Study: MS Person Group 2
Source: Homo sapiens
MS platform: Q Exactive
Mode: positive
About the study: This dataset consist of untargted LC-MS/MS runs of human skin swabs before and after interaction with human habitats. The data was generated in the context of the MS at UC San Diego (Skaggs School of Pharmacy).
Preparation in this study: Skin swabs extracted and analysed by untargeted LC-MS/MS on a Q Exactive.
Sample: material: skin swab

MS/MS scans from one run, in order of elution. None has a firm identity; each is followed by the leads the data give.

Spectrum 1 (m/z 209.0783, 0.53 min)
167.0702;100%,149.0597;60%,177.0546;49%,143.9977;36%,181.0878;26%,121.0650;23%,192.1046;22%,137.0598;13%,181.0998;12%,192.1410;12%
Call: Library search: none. Formula: undetermined.

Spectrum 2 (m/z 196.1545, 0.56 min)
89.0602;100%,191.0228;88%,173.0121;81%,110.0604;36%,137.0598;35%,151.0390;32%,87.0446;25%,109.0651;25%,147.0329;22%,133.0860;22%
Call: Tentative composition C8H22NO4+. The call may need more than this one scan. Much of the strong signal is not assigned to this ion.

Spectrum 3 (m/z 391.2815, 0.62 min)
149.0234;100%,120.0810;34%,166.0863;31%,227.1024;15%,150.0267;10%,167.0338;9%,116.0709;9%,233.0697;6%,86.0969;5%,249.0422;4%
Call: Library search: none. Formula: undetermined. Low-mass fragments fit 120.0810 C8H10N+, 116.0709 C5H10NO2+.

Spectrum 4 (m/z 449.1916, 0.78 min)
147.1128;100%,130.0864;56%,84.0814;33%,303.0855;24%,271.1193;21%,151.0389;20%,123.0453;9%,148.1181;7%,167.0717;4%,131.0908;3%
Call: Likely formula C22H28N2O8 ([M+H]+, ion C22H29N2O8+). (p = 0.87).
Fragment ions: 84.0814 C5H10N+ | 130.0864 C6H12NO2+ | 147.1128 C6H15N2O2+ | 151.0389 C8H7O3+ | 303.0855 C16H15O6+

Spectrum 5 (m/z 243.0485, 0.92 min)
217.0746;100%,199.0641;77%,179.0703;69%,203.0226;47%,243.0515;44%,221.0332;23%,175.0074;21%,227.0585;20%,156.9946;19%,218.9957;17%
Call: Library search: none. Formula: undetermined.

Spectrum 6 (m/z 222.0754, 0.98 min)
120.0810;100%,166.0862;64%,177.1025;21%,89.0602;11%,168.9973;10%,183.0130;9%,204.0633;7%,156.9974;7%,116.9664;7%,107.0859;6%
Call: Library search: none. Ranked ion formulas (unconfirmed): C11H12NO4+ (score 0.72, explains 44%). Top candidate: [M+H]+ of C11H11NO4. Under C11H12NO4+: fragments: 166.0862 C9H12NO2+, 120.0810 C8H10N+, 107.0859 C8H11+.

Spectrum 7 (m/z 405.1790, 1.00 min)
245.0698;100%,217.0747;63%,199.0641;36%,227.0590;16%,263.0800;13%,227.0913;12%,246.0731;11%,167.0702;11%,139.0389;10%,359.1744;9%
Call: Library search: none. Ranked ion formulas (unconfirmed): C18H30ClN2O6+ (score 0.09, explains 100%). Low-mass fragments fit 139.0389 C7H7O3+.

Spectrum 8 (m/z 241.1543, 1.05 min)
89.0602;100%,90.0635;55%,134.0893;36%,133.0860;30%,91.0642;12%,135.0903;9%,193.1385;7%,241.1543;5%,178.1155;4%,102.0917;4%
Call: Likely formula C12H20N2O3 ([M+H]+, ion C12H21N2O3+). (p = 0.77).
Fragment ions: 102.0917 C5H12NO+ | 241.1543 C12H21N2O3+ precursor

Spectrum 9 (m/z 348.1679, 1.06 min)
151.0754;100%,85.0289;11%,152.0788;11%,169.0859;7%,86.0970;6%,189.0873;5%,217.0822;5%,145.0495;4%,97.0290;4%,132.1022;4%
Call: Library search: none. Formula: undetermined. Low-mass fragments fit 86.0970 C5H12N+, 85.0289 C4H5O2+.

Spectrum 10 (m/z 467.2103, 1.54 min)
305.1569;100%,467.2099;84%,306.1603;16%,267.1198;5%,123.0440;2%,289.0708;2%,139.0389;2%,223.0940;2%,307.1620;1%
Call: Likely formula C18H36O12 ([M+Na]+, ion C18H36NaO12+). (p = 0.77).
Ranked candidates for C18H36O12 [M+Na]+: 0.16 OCCOCCOCCOCCOCCOCCOC1OC(CO)C(O)C(O)C1O (in silico) | 0.84 none of these
Fragment ions: 305.1569 C12H26NaO7+ | 467.2099 C18H36NaO12+ precursor

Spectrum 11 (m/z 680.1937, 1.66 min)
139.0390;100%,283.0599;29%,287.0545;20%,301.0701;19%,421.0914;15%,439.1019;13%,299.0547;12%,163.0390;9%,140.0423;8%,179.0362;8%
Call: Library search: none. Formula: undetermined. Low-mass fragments fit 139.0390 C7H7O3+.

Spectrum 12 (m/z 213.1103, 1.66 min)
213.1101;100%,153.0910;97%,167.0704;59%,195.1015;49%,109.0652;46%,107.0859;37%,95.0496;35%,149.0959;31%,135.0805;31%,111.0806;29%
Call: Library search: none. Formula: undetermined. Low-mass fragments fit 135.0805 C9H11O+.

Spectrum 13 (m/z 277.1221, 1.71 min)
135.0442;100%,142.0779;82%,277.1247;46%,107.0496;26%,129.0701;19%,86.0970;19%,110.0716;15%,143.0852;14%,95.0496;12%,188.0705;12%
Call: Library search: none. Ranked ion formulas (unconfirmed): C11H21N2O4S+ (score 0.10, explains 80%). Low-mass fragments fit 143.0852 C11H11+, 129.0701 C10H9+, 107.0496 C7H7O+, 95.0496 C6H7O+, 86.0970 C5H12N+.

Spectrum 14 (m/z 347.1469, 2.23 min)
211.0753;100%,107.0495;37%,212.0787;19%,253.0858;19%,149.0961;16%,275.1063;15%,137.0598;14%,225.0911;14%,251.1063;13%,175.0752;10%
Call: [M+H]+ of C19H22O6; a weak lead is Oc1ccc2cc1-c1cc(ccc1O)CC(O)C(O)CC(O)C(O)C2 or something close to it. (p = 0.51).
Ranked candidates for C19H22O6 [M+H]+: 0.35 Oc1ccc2cc1-c1cc(ccc1O)CC(O)C(O)CC(O)C(O)C2 | 0.10 Oc1ccc2cc1-c1cc(ccc1O)CC(O)C(O)C(O)CC(O)C2 | 0.55 none of these
Fragment ions: 107.0495 C7H7O+ | 137.0598 C8H9O2+ | 149.0961 C10H13O+ | 175.0752 C11H11O2+ | 211.0753 C14H11O2+ | 225.0911 C15H13O2+ | 251.1063 C17H15O2+ | 253.0858 C16H13O3+ | 275.1063 C19H15O2+

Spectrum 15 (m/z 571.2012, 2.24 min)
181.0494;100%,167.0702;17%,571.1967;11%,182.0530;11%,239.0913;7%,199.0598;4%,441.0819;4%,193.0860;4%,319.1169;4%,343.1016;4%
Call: Likely formula C26H34O14 ([M+H]+, ion C26H35O14+). (p = 0.85).
Fragment ions: 167.0702 C9H11O3+ | 181.0494 C9H9O4+ | 199.0598 C9H11O5+ | 239.0913 C12H15O5+ | 571.1967 C26H35O14+ precursor

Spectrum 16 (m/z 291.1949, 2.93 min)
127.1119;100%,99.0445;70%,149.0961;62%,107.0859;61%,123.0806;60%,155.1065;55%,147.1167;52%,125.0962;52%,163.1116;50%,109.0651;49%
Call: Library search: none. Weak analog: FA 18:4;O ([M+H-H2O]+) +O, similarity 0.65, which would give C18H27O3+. Ranked ion formulas (unconfirmed): C18H27O3+ (score 0.87, explains 100%). Under C18H27O3+: main product ions: 163.1116 C11H15O+, 155.1065 C9H15O2+, 149.0961 C10H13O+, 147.1167 C11H15+, 127.1119 C8H15O+, 109.0651 C7H9O+, 107.0859 C8H11+, 99.0445 C5H7O2+.

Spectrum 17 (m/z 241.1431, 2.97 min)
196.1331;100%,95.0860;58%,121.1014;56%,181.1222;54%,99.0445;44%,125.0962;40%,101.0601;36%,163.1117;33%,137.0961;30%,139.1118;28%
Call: Tentative composition C13H21O4+. (p = 0.87).
Ranked candidates for C13H20O4 [M+H]+: 0.04 bis(prop-2-enyl) heptanedioate, C=CCOC(=O)CCCCCC(=O)OCC=C | 0.03 C#CCOC(=O)CCCCCCCCC(=O)O (in silico) | 0.03 9-acetyloxynona-2,7-dienyl acetate, CC(=O)OCC=CCCCC=CCOC(C)=O | 0.90 none of these
Fragment ions: 95.0860 C7H11+ | 99.0445 C5H7O2+ | 101.0601 C5H9O2+ | 121.1014 C9H13+ | 137.0961 C9H13O+ | 139.1118 C9H15O+ | 163.1117 C11H15O+ | 181.1222 C11H17O2+

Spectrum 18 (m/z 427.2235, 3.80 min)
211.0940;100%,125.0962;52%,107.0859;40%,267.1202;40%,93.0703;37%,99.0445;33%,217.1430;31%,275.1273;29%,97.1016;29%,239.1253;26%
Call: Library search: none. Formula: undetermined. Low-mass fragments fit 107.0859 C8H11+, 99.0445 C5H7O2+, 97.1016 C7H13+, 93.0703 C7H9+.

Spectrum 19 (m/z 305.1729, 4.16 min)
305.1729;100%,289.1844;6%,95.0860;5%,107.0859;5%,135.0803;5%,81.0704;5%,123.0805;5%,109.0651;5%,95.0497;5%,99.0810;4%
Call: Tentative composition C16H26NaO4+. This ion alone may not settle the call. (p = 0.51).
Fragment ions: 81.0704 C6H9+ | 95.0497 C6H7O+ | 95.0860 C7H11+ | 99.0810 C6H11O+ | 107.0859 C8H11+ | 109.0651 C7H9O+ | 135.0803 C9H11O+ | 305.1729 C16H26NaO4+ precursor

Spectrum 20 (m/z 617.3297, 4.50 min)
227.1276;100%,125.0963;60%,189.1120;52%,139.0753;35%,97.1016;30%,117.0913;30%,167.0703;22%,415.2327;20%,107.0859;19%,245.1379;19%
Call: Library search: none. Ranked ion formulas (unconfirmed): C32H50NaO10+ (score 0.11, explains 96%). Low-mass fragments fit 117.0913 C6H13O2+, 107.0859 C8H11+, 97.1016 C7H13+.

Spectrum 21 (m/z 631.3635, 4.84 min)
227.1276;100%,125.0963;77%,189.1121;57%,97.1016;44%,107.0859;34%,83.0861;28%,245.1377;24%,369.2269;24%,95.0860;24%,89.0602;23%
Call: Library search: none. Formula: undetermined. Low-mass fragments fit 107.0859 C8H11+, 97.1016 C7H13+, 95.0860 C7H11+, 89.0602 C4H9O2+, 83.0861 C6H11+.

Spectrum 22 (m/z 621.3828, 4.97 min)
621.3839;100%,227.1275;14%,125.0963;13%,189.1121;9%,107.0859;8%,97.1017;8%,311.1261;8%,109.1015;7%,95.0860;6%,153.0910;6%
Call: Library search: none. Formula: undetermined. Low-mass fragments fit 109.1015 C8H13+, 107.0859 C8H11+, 97.1017 C7H13+, 95.0860 C7H11+.

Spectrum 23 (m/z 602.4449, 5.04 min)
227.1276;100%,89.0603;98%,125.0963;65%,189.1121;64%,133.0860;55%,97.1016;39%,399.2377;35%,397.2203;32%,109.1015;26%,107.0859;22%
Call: Tentative composition C29H64NO11+. (p = 0.63).
Ranked candidates for C29H60O11 [M+NH4]+: 0.38 CCCCCCCCCOCCOCCOCCOCCOCCOCCOCCOCCOCCOCCO | 0.62 none of these
Fragment ions: 89.0603 C4H9O2+ | 97.1016 C7H13+ | 107.0859 C8H11+ | 109.1015 C8H13+ | 133.0860 C6H13O3+ | 189.1121 C9H17O4+ | 227.1276 C12H19O4+

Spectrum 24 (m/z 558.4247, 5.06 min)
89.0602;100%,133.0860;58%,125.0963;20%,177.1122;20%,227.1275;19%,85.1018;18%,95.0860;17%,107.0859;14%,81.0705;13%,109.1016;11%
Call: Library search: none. Formula: undetermined. Low-mass fragments fit 133.0860 C6H13O3+, 109.1016 C8H13+, 107.0859 C8H11+, 95.0860 C7H11+, 89.0602 C4H9O2+, 85.1018 C6H13+, 81.0705 C6H9+.

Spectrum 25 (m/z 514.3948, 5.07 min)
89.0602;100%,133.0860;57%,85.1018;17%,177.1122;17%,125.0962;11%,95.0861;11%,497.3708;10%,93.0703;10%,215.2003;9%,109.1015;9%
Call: Tentative composition C25H56NO9+. The call may need more than this one scan. (p = 0.55).
Fragment ions: 85.1018 C6H13+ | 89.0602 C4H9O2+ | 93.0703 C7H9+ | 95.0861 C7H11+ | 109.1015 C8H13+ | 133.0860 C6H13O3+ | 177.1122 C8H17O4+ | 215.2003 C13H27O2+ | 497.3708 C25H53O9+

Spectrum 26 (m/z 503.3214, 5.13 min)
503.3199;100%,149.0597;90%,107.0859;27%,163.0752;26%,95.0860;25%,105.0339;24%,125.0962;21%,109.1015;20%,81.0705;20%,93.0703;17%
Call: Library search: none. Formula: undetermined. Low-mass fragments fit 109.1015 C8H13+, 107.0859 C8H11+, 95.0860 C7H11+, 93.0703 C7H9+, 81.0705 C6H9+.

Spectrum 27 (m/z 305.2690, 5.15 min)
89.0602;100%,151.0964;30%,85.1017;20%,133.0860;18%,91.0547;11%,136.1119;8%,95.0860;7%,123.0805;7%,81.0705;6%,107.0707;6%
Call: [M+H]+ of C17H36O4; a weak lead is 2-[2-(2-undecoxyethoxy)ethoxy]ethanol, CCCCCCCCCCCOCCOCCOCCO or something close to it. Class: Organooxygen compounds. (p = 0.67).
Ranked candidates for C17H36O4 [M+H]+: 0.67 2-[2-(2-undecoxyethoxy)ethoxy]ethanol, CCCCCCCCCCCOCCOCCOCCO | 0.03 2-[2-[2-(8-methyldecoxy)ethoxy]ethoxy]ethanol, CCC(C)CCCCCCCOCCOCCOCCO | 0.30 none of these
Fragment ions: 81.0705 C6H9+ | 85.1017 C6H13+ | 91.0547 C7H7+ | 95.0860 C7H11+ | 107.0707 C4H11O3+ | 151.0964 C6H15O4+

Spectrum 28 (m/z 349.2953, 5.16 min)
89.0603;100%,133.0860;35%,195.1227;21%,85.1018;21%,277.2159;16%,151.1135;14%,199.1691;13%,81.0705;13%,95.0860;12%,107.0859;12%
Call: [M+H]+ of C19H40O5; a weak lead is 2-[2-[2-(2-undecoxyethoxy)ethoxy]ethoxy]ethanol, CCCCCCCCCCCOCCOCCOCCOCCO or something close to it. Class: Organooxygen compounds. (p = 0.51).
Ranked candidates for C19H40O5 [M+H]+: 0.51 2-[2-[2-(2-undecoxyethoxy)ethoxy]ethoxy]ethanol, CCCCCCCCCCCOCCOCCOCCOCCO | 0.05 2-[2-[2-[2-(3-methyldecoxy)ethoxy]ethoxy]ethoxy]ethanol, CCCCCCCC(C)CCOCCOCCOCCOCCO | 0.44 none of these
Fragment ions: 81.0705 C6H9+ | 85.1018 C6H13+ | 95.0860 C7H11+ | 107.0859 C8H11+ | 195.1227 C8H19O5+

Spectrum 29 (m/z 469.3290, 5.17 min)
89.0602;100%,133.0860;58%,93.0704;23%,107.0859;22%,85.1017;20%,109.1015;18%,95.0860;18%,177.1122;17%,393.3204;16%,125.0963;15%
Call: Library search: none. Ranked ion formulas (unconfirmed): C23H50O7P+ (score 0.20, explains 96%). Low-mass fragments fit 133.0860 C6H13O3+, 109.1015 C8H13+, 107.0859 C8H11+, 95.0860 C7H11+, 93.0704 C7H9+, 89.0602 C4H9O2+, 85.1017 C6H13+.

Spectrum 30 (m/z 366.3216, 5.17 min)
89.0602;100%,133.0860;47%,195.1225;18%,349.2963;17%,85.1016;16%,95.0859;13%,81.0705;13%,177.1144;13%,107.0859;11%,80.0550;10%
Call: Tentative composition C19H44NO5+. (p = 0.58).
Ranked candidates for C19H40O5 [M+NH4]+: 0.14 2-[2-[2-(2-undecoxyethoxy)ethoxy]ethoxy]ethanol, CCCCCCCCCCCOCCOCCOCCOCCO | 0.86 none of these
Fragment ions: 81.0705 C6H9+ | 85.1016 C6H13+ | 95.0859 C7H11+ | 107.0859 C8H11+ | 195.1225 C8H19O5+ | 349.2963 C19H41O5+
